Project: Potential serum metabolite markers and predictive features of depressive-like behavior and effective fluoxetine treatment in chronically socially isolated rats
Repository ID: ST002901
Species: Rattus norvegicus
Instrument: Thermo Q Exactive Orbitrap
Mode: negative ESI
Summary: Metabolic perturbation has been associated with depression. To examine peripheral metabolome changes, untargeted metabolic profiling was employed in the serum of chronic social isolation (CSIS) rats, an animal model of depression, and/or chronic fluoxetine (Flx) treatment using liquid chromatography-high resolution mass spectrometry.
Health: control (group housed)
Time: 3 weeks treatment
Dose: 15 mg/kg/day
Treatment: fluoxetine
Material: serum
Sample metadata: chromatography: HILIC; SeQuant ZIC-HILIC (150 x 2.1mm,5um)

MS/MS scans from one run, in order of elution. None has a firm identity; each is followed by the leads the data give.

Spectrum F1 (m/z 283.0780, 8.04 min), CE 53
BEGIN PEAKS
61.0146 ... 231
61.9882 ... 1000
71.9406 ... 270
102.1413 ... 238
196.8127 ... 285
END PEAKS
Tentative formulas, best first: C8H15N2O9- (33% of fragment height). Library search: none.

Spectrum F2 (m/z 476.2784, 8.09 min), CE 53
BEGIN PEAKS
53.0332 ... 24
77.9007 ... 25
78.9593 ... 1000 "O3P-"
79.8771 ... 23
91.9765 ... 55
140.0132 ... 70 "C2H7NO4P-"
196.0387 ... 40 "C5H11NO5P-"
200.0142 ... 26
222.8008 ... 29
224.8801 ... 27
233.9879 ... 23
279.2327 ... 70
280.2368 ... 279
END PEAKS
Likely the lipid LPE 18:2 (C23H44NO7P, [M-H]-). This scan alone may not settle the call.

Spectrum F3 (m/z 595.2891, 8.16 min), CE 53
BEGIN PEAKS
65.0806 ... 34
78.9594 ... 1000 "O3P-"
91.9767 ... 34
96.9705 ... 39
152.9972 ... 159 "C3H6O5P-"
157.8481 ... 35
241.0146 ... 39
279.2335 ... 140 "C18H31O2-"
595.2885 ... 343 "C27H48O12P- (precursor)"
END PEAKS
Ion C27H48O12P-, likely [M-H]- of C27H49O12P; structure open. Class: Glycerophospholipids.

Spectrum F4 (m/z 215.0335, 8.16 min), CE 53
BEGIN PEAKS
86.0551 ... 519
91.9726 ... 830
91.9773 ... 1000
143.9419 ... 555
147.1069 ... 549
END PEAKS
Reads as inorganic or metal-containing ion.

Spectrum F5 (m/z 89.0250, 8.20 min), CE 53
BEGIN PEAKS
71.0140 ... 25 "C3H3O2- (H2O lost)"
72.9933 ... 6 "C2HO3- (CH4 lost)"
87.0095 ... 24
89.0251 ... 1000 "C3H5O3- (precursor)"
END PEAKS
Ion C3H5O3-, likely [M-H]- of C3H6O3; structure open.
Possible structures for C3H6O3 [M-H]- (probability): Lactic acid, CC(O)C(=O)O 0.12 | 1,1-dihydroxypropan-2-one, CC(=O)C(O)O 0.08 | Dihydroxyacetone, O=C(CO)CO 0.06 | prop-2-ene-1,1,2-triol, C=C(O)C(O)O 0.05 | 3,3-dihydroxypropanal, O=CCC(O)O 0.04 | something else 0.65

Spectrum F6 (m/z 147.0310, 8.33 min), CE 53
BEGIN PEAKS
57.0343 ... 254 "C3H5O- (C2H2O4 lost)"
62.8963 ... 188
66.9987 ... 176
85.0302 ... 729 "C4H5O2- (CH2O3 lost)"
87.0094 ... 652 "C3H3O3- (C2H4O2 lost)"
91.9740 ... 1000
95.0386 ... 227
129.0204 ... 329 "C5H5O4- (H2O lost)"
147.0311 ... 656 "C5H7O5- (precursor)"
END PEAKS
Ion formula C5H7O5-; adduct and structure open.

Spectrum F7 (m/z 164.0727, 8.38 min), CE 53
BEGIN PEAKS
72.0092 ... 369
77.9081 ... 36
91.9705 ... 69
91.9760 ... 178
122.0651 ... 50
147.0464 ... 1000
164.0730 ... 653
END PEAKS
Mass differences fit NH3 to 147.0464. No confident formula. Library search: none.

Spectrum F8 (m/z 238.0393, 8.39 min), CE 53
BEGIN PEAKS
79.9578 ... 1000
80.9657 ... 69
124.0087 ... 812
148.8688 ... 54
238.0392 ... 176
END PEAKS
Reads as inorganic or metal-containing ion.

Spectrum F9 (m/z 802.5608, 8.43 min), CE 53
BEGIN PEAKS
58.9348 ... 34
78.9594 ... 1000 "O3P-"
91.9745 ... 162
168.0440 ... 43 "C4H11NO4P-"
255.2338 ... 316 "C16H31O2-"
256.2357 ... 90
279.2325 ... 106
280.2362 ... 112
281.2483 ... 583
744.5536 ... 542
END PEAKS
Ion C43H81NO10P-, likely [M+HCOO]- of C42H80NO8P; structure open. Class: Glycerophospholipids. This scan alone may not settle the call.

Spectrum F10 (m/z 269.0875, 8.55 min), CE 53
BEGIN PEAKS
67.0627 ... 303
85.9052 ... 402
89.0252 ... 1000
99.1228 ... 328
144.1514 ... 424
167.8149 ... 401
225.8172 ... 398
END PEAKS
Tentative composition C9H17O9-. This scan alone may not settle the call. Some main peaks are unassigned, so the spectrum may be mixed.

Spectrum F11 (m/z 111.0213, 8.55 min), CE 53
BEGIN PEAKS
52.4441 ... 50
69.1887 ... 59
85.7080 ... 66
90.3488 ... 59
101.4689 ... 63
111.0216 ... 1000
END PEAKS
Tentative composition C2H8O3P-. Possibly formed in the source.

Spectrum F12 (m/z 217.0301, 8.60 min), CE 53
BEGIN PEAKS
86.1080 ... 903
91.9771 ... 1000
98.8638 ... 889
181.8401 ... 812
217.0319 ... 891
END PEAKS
Reads as inorganic or metal-containing ion.

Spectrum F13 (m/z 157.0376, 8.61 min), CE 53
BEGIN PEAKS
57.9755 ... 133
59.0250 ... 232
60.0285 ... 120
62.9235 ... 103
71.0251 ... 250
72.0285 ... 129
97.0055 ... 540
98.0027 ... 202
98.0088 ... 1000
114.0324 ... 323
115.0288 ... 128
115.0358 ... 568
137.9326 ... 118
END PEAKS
Ion C4H5N4O3-, likely [M-H]- of C4H6N4O3; structure open. Some main peaks are unassigned, so the spectrum may be mixed.

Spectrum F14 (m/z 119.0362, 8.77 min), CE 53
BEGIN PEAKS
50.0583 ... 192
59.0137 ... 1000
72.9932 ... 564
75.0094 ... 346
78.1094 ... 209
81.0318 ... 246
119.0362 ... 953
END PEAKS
Tentative composition C5H3N4-. This ion alone may not settle the call. Some main peaks are unassigned, so the spectrum may be mixed.

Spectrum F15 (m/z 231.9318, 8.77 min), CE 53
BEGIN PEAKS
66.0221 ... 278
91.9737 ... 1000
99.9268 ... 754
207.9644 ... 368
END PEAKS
Reads as inorganic or metal-containing ion.

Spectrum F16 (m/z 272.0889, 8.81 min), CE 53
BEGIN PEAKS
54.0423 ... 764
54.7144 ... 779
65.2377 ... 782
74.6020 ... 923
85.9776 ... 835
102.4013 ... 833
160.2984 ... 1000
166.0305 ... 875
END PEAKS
Tentative composition C10H14N3O6-. This ion alone may not settle the call. Some main peaks are unassigned, so the spectrum may be mixed.

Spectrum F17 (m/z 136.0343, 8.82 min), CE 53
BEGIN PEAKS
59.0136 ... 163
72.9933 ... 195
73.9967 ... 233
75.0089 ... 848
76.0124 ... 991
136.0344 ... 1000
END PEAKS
No confident formula. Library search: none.

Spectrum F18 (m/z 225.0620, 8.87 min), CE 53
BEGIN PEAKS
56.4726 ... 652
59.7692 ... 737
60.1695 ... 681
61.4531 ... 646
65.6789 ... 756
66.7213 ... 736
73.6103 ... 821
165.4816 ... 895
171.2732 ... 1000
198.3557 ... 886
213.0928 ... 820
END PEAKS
Tentative composition C8H9N4O4-. This ion alone may not settle the call. Some main peaks are unassigned, so the spectrum may be mixed.

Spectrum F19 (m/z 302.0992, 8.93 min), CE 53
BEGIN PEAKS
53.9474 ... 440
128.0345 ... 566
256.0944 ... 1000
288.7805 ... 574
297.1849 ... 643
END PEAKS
Tentative composition C11H16N3O7-. Some main peaks are unassigned, so the spectrum may be mixed.

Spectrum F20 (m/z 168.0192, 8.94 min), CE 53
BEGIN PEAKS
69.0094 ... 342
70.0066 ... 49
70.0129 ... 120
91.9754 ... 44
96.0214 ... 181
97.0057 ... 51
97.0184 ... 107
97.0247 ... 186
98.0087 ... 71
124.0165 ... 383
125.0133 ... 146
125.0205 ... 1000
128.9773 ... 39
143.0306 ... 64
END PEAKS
No confident formula. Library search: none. The spectrum may be mixed.

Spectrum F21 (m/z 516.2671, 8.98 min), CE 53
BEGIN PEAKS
88.0410 ... 657 "C3H6NO2-"
91.9754 ... 64
96.0099 ... 182 "C4H2NO2-"
98.0258 ... 97 "C4H4NO2-"
113.0373 ... 86
121.0415 ... 37 "C6H5N2O-"
129.1048 ... 46
155.0839 ... 49 "C7H11N2O2-"
165.1043 ... 107 "C9H13N2O-"
166.0890 ... 68
167.0839 ... 63 "C8H11N2O2-"
169.0994 ... 57 "C8H13N2O2-"
201.1253 ... 116 "C9H17N2O3-"
209.0934 ... 79 "C10H13N2O3-"
214.1555 ... 38
494.5080 ... 40
498.2615 ... 41
516.2678 ... 1000 "C22H38N5O9- (precursor)"
END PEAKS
Ion C22H38N5O9-, likely [M-H]- of C22H39N5O9; structure open.

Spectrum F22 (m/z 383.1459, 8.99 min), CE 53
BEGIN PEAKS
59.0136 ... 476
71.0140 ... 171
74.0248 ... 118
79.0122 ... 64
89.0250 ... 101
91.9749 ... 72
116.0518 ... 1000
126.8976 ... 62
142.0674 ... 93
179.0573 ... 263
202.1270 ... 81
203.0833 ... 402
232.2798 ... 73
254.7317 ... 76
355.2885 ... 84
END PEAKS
Mass differences fit C6H12O6 to 203.0833. No confident formula. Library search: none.

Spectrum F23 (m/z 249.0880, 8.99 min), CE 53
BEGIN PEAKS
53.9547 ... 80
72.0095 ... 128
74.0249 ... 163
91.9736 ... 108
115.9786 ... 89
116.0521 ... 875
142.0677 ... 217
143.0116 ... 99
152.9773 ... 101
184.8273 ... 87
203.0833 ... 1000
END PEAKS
Ion formula C12H13N2O4-; adduct and structure open. This ion alone may not settle the call.

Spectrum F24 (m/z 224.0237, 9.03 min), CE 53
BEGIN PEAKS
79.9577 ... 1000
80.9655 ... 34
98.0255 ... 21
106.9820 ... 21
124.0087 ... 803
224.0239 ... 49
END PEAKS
Reads as calcium adduct ion (CaC8H10NO4-).

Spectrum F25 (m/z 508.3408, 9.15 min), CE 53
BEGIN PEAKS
78.9594 ... 1000 "O3P-"
91.9738 ... 25
152.9969 ... 28
168.0446 ... 40
224.0705 ... 36
283.2642 ... 629 "C18H35O2-"
508.3410 ... 967 "C25H51NO7P- (precursor)"
END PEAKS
Ion C25H51NO7P-, likely [M-H]- of C25H52NO7P; structure open. Class: Glycerophospholipids.
Possible structures for C25H52NO7P [M-H]- (probability): CCCCCCCCCCCCCCCCCC(=O)OCC(O)COP(=O)(O)OCCN(C)C 0.49 | 1-O-(2-methoxy-4Z-hexadecenyl)-glycero-3-phosphocholine, CCCCCCCCCCCC=CCC(COCC(O)COP(=O)([O-])OCC[N+](C)(C)C)OC 0.13 | something else 0.38
